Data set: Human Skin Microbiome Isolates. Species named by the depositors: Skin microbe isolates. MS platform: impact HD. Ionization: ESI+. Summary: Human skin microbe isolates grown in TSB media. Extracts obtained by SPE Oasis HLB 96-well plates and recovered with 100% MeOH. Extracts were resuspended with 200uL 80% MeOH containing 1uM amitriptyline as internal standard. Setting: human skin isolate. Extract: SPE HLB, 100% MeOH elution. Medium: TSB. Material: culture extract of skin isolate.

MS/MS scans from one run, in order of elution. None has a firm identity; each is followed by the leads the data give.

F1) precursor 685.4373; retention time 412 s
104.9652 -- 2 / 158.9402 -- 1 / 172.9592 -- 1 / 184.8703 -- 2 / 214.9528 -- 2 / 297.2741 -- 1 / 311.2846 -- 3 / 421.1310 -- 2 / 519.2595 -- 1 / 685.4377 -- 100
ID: The ion is C42H63NaO4P+. Another ion of the same compound would help confirm this.

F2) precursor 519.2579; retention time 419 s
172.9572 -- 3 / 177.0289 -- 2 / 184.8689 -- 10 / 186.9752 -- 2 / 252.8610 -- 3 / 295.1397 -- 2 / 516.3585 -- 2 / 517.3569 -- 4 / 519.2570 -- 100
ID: Tentative composition C27H34F3N4O3+. This scan alone may not settle the call.

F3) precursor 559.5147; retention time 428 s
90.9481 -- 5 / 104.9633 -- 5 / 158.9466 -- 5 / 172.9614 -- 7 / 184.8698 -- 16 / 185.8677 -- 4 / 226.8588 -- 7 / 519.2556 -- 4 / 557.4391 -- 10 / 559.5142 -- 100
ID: Likely inorganic or metal-containing ion.

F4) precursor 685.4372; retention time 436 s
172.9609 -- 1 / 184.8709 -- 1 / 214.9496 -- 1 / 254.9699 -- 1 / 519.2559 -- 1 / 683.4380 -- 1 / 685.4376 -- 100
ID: Tentative composition C37H67O7P2+. This scan alone may not settle the call.

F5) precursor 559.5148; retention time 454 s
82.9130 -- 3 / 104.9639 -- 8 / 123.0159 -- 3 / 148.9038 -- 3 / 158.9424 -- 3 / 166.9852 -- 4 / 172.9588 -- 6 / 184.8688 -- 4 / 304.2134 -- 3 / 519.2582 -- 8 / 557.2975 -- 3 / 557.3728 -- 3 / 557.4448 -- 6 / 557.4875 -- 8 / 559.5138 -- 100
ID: Likely inorganic or metal-containing ion. This scan alone may not settle the call.

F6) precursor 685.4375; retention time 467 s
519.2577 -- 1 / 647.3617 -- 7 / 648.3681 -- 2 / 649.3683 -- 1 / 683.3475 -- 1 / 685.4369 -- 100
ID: Tentative composition C42H63NaO4P+. Another ion of the same compound would help confirm this.

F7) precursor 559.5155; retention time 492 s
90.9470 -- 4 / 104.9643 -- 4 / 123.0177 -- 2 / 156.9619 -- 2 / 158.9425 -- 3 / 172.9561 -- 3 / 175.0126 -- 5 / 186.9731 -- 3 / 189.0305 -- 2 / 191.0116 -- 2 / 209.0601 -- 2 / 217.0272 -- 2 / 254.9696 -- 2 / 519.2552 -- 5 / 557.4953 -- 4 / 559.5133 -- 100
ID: Likely inorganic or metal-containing ion.

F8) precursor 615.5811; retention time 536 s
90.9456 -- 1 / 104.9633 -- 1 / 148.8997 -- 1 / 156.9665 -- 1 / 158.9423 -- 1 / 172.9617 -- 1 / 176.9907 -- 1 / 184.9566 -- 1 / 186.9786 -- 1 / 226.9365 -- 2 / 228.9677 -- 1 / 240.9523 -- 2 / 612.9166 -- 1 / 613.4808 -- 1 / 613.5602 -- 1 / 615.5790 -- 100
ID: Likely inorganic or metal-containing ion.

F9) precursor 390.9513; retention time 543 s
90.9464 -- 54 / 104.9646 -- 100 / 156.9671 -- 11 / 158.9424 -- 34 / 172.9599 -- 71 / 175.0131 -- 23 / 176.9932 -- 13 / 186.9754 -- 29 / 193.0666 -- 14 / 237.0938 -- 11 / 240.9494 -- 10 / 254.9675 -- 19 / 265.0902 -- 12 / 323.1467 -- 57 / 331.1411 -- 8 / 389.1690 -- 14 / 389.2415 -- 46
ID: Likely inorganic or metal-containing ion.

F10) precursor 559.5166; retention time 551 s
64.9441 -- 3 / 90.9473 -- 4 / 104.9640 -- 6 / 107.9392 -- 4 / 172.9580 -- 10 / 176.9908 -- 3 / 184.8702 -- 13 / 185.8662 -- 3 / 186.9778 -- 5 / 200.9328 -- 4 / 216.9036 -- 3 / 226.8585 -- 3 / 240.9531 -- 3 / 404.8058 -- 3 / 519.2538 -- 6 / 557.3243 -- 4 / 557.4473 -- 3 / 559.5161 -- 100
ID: Likely inorganic or metal-containing ion.

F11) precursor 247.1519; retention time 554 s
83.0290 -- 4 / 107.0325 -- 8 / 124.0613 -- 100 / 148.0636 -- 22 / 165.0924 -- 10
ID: No annotation.

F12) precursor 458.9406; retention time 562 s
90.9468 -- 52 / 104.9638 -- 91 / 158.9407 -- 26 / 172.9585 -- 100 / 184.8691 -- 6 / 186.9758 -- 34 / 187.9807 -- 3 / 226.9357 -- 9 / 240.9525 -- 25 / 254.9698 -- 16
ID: Likely inorganic or metal-containing ion.

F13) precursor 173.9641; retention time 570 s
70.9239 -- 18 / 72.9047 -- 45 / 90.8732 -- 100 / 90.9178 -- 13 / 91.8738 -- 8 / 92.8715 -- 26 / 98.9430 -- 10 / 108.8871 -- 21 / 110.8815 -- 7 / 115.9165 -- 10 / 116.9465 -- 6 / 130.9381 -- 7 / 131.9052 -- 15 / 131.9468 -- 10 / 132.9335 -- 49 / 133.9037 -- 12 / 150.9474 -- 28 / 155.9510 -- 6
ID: Likely inorganic or metal-containing ion.

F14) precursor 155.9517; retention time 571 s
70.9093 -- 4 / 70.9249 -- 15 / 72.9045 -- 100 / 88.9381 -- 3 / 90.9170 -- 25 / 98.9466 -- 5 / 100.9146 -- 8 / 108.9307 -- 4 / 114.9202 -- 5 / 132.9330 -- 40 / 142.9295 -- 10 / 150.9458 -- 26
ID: Likely inorganic or metal-containing ion.

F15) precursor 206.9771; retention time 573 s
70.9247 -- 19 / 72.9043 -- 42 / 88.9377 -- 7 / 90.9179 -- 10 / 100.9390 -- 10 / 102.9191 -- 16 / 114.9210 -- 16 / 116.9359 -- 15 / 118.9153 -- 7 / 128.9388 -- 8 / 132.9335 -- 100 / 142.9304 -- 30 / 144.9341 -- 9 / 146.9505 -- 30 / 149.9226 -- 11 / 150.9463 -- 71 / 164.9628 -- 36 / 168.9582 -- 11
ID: Likely inorganic or metal-containing ion.

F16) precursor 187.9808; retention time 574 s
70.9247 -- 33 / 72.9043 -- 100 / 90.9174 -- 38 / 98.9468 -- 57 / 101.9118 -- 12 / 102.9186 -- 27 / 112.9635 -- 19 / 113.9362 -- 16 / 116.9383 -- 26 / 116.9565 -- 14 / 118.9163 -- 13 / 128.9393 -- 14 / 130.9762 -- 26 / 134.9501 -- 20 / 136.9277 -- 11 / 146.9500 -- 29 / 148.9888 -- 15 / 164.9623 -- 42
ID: Likely inorganic or metal-containing ion.

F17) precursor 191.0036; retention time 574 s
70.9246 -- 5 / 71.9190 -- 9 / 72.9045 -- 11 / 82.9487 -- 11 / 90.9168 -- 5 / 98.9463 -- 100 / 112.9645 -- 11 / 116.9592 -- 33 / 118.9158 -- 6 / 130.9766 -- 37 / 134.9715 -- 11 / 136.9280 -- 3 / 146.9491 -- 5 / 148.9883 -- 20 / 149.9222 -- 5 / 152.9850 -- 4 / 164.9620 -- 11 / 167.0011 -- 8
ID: Likely inorganic or metal-containing ion.

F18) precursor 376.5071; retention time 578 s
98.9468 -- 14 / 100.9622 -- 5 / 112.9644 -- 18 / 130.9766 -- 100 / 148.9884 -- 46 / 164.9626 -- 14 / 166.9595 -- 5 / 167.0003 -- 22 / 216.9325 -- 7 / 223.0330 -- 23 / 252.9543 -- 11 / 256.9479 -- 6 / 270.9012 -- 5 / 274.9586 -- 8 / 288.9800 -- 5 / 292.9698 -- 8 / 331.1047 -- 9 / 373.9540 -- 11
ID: Likely inorganic or metal-containing ion.

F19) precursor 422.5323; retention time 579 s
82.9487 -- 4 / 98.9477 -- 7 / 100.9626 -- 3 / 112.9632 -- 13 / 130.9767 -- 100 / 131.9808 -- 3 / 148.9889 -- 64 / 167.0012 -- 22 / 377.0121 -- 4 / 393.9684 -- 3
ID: Likely inorganic or metal-containing ion.

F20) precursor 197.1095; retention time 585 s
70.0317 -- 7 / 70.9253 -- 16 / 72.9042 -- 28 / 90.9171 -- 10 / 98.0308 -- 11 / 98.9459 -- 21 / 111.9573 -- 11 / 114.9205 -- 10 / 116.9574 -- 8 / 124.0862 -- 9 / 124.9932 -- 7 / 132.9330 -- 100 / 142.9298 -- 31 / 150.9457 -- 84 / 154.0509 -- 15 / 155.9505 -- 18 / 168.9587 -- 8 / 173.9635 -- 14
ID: Likely inorganic or metal-containing ion. This scan alone may not settle the call.

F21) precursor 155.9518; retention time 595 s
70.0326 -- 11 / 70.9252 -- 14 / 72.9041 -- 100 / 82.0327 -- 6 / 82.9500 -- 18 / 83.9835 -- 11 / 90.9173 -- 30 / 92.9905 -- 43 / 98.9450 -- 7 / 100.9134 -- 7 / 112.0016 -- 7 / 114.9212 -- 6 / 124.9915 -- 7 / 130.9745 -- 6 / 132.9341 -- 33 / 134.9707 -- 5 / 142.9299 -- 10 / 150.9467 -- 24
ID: Likely inorganic or metal-containing ion.

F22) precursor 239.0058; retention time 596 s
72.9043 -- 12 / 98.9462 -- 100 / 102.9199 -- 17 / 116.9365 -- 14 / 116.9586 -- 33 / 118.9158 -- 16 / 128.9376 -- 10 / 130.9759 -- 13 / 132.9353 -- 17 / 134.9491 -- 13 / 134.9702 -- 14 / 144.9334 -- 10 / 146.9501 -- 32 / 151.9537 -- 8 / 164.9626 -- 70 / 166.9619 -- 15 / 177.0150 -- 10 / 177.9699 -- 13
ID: Likely inorganic or metal-containing ion.

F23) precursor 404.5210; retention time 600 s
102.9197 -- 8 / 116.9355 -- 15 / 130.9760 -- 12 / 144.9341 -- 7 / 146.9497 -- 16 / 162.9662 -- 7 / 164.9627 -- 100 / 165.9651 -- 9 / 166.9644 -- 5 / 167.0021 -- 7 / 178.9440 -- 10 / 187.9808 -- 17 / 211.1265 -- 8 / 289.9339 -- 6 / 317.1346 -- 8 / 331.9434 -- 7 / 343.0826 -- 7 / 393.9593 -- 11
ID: Likely inorganic or metal-containing ion.
